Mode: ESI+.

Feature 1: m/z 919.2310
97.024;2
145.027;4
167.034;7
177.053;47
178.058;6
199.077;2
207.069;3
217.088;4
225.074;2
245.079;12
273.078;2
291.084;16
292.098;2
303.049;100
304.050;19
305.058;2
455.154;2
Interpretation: Ion formula probably C45H43O21+. Elutes at 1.9 min.
Annotated peaks: 145.027 = C9H5O2+ | 167.034 = C8H7O4+ | 177.053 = C10H9O3+ | 245.079 = C14H13O4+ | 303.049 = C15H11O7+

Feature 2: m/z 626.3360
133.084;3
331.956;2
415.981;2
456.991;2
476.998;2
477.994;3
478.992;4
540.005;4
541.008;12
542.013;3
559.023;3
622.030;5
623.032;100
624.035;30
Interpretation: Ion formula probably C31H44N7O7+. Some main peaks are unassigned, so the spectrum may be mixed. Elutes at 2.4 min.

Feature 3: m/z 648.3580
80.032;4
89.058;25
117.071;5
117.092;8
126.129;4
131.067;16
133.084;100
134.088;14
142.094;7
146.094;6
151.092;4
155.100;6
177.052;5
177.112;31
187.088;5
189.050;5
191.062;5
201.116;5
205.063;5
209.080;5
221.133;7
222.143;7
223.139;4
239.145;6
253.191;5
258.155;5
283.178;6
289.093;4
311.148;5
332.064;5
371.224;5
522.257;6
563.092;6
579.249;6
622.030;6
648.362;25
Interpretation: Ion formula probably C31H54NO13+. Elutes at 2.5 min.
Annotated peaks: 89.058 = C4H9O2+ | 117.071 = C9H9+ | 117.092 = C6H13O2+ | 126.129 = C8H16N+ | 133.084 = C6H13O3+ | 177.112 = C8H17O4+ | 205.063 = C15H9O+ | 209.080 = C11H13O4+ | 221.133 = C17H17+ | 239.145 = C17H19O+ | 289.093 = C12H17O8+ | 311.148 = C16H23O6+ | 332.064 = C12H14NO10+ | 371.224 = C16H35O9+ | 522.257 = C23H40NO12+ | 648.362 = precursor

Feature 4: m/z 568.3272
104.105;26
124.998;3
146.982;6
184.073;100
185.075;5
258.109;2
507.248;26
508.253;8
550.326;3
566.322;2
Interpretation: Tentatively the lipid PC 18:1;O2 (C26H50NO10P, [M+H]+). This scan alone may not settle the call. Elutes at 5.3 min.
Annotated peaks: 104.105 = C5H14NO+ | 184.073 = C5H15NO4P+

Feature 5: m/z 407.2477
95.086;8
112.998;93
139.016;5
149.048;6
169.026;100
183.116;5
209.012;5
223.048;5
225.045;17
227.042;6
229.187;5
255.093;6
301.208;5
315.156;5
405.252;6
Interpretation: Likely siloxane background ion. This scan alone may not settle the call. Elutes at 6.7 min.

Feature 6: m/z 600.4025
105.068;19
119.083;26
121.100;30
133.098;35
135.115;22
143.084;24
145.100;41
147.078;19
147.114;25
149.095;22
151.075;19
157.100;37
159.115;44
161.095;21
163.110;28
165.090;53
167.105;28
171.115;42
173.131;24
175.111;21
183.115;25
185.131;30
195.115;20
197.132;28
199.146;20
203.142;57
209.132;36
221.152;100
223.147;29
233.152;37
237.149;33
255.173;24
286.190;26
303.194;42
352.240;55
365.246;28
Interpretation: Tentatively the lipid LPC 24:4 (C32H58NO7P, [M+H]+). This scan alone may not settle the call. Elutes at 8.8 min.
Annotated peaks: 121.100 = C9H13+ | 135.115 = C10H15+ | 143.084 = C11H11+ | 145.100 = C11H13+ | 147.078 = C10H11O+ | 149.095 = C10H13O+ | 151.075 = C9H11O2+ | 157.100 = C12H13+ | 159.115 = C12H15+ | 161.095 = C11H13O+ | 163.110 = C11H15O+ | 165.090 = C10H13O2+ | 167.105 = C10H15O2+ | 171.115 = C13H15+ | 173.131 = C13H17+ | 175.111 = C12H15O+ | 185.131 = C14H17+ | 203.142 = C14H19O+ | 221.152 = C14H21O2+ | 233.152 = C15H21O2+ | 237.149 = C14H21O3+ | 303.194 = C19H27O3+ | 365.246 = C18H38O5P+

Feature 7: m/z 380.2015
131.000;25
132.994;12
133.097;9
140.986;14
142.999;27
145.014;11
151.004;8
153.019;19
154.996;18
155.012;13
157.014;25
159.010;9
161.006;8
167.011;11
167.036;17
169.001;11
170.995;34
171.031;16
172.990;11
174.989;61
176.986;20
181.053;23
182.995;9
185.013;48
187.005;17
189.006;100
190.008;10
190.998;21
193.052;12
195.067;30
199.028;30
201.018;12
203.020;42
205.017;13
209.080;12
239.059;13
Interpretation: Likely metal adduct ion. Elutes at 10.2 min.

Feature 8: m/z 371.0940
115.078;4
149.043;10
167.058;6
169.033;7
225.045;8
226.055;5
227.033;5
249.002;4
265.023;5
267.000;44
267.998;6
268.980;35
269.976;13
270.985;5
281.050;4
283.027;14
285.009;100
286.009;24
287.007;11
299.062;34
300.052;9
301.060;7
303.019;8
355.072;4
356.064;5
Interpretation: Likely siloxane background ion. Elutes at 11.4 min.

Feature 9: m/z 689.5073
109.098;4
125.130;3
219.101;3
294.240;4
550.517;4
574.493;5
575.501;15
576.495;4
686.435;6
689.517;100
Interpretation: Ion formula probably C38H74O8P+. This scan alone may not settle the call. Elutes at 12.1 min.
Annotated peaks: 219.101 = C13H15O3+ | 689.517 = precursor
Chance of each structure for C38H73O8P [M+H]+: CCCCCCCCC=CCCCCCCCC(=O)OC(COC(=O)CCCCCCCCCCCCCCC)COP(=O)(O)OC: 0.20 | CCCCCCCCCC=CCCCCCCCC(=O)OC(COC(=O)CCCCCCCCCCCCCC)COP(=O)(O)OC: 0.03 | CCCCCCC=CCCCCCCCC(=O)OC(COC(=O)CCCCCCCCCCCCCCCCC)COP(=O)(O)OC: 0.03 | CCCCCCCC=CCCCCCCCC(=O)OC(COC(=O)CCCCCCCCCCCCCCCC)COP(=O)(O)OC: 0.03 | CCCCCCCCC=CCCCCCCCCCCCC(=O)OC(COC(=O)CCCCCCCCCCC)COP(=O)(O)OC: 0.03 | something else: 0.68

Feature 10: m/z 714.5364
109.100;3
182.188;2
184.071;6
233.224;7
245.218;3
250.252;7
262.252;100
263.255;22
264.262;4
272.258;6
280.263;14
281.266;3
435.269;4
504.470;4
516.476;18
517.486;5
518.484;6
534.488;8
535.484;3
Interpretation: Ion formula probably C36H76NO12+. This spectrum alone may not be enough to confirm it. Elutes at 12.3 min.
Annotated peaks: 233.224 = C17H29+ | 250.252 = C17H32N+ | 262.252 = C18H32N+ | 272.258 = C16H34NO2+ | 280.263 = C18H34NO+ | 516.476 = C34H62NO2+ | 517.486 = C31H65O5+ | 534.488 = C34H64NO3+

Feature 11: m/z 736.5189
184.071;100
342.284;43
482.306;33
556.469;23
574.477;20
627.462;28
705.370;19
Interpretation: Tentatively the lipid PC 30:1;O2 (C38H74NO10P, [M+H]+). This scan alone may not settle the call. Elutes at 12.3 min.
Annotated peaks: 627.462 = C32H68O9P+

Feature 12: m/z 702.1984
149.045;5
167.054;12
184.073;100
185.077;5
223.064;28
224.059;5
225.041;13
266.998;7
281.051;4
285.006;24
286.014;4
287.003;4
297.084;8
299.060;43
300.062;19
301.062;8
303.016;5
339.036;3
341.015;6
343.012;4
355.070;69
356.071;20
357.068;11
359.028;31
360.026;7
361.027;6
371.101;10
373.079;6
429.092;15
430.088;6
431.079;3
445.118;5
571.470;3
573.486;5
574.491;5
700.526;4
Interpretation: Likely siloxane background ion. Elutes at 12.6 min.

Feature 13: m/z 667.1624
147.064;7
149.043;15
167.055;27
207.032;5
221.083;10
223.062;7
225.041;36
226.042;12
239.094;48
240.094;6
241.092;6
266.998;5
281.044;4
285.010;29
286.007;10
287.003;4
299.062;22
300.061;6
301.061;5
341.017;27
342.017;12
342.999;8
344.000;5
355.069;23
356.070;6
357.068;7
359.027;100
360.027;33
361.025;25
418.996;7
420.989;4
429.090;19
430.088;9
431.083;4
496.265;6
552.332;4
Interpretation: Likely siloxane background ion. Elutes at 12.6 min.

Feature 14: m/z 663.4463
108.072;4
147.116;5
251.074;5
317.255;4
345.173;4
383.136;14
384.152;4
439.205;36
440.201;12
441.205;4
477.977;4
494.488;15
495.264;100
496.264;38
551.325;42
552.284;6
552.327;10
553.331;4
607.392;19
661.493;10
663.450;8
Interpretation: Likely Tris(2,4-di-tert-butylphenyl)phosphate, CC(C)(C)c1ccc(OP(=O)(Oc2ccc(C(C)(C)C)cc2C(C)(C)C)Oc2ccc(C(C)(C)C)cc2C(C)(C)C)c(C(C)(C)C)c1 (C42H63O4P, [M+H]+). Likely class: Organic phosphoric acids and derivatives. Elutes at 13.1 min.
Annotated peaks: 147.116 = C11H15+ | 383.136 = C22H24O4P+ | 439.205 = C26H32O4P+ | 495.264 = C30H40O4P+ | 551.325 = C34H48O4P+ | 607.392 = C38H56O4P+ loss of C4H8 | 663.450 = precursor
Chance of each structure for C42H63O4P [M+H]+: Tris(2,4-di-tert-butylphenyl)phosphate, CC(C)(C)c1ccc(OP(=O)(Oc2ccc(C(C)(C)C)cc2C(C)(C)C)Oc2ccc(C(C)(C)C)cc2C(C)(C)C)c(C(C)(C)C)c1: 0.82 | something else: 0.18

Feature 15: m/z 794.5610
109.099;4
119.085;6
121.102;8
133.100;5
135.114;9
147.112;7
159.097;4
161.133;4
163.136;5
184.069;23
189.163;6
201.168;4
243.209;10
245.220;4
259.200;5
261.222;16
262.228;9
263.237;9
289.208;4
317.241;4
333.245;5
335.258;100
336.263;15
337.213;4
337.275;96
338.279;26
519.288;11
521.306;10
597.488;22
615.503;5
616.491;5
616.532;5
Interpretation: Likely the lipid PA 42:6 (C45H77O8P, [M+NH4]+). Elutes at 13.5 min.
Annotated peaks: 119.085 = C9H11+ | 121.102 = C9H13+ | 133.100 = C10H13+ | 189.163 = C14H21+ | 243.209 = C18H27+ | 261.222 = C18H29O+ | 263.237 = C18H31O+ | 335.258 = C21H35O3+ | 337.275 = C21H37O3+ | 616.532 = C39H70NO4+

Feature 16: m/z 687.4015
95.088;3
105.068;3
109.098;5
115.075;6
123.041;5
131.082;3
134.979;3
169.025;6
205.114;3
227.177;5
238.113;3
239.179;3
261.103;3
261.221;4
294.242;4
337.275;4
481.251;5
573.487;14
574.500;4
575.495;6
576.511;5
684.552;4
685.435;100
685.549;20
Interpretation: Ion formula probably C44H56NaO5+. This ion alone may not settle the call. Elutes at 13.6 min.

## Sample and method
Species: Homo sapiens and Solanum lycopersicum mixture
Mass spectrometer: maXis
Preparation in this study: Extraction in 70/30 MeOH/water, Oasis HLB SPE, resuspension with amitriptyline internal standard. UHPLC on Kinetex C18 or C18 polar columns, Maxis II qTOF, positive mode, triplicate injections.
Run details: material: mixture of human serum (NIST SRM 1950), human fecal extracts and tomato seedling extract; serum percent: 20; extract: 70/30 methanol/water, SPE Oasis HLB
Project: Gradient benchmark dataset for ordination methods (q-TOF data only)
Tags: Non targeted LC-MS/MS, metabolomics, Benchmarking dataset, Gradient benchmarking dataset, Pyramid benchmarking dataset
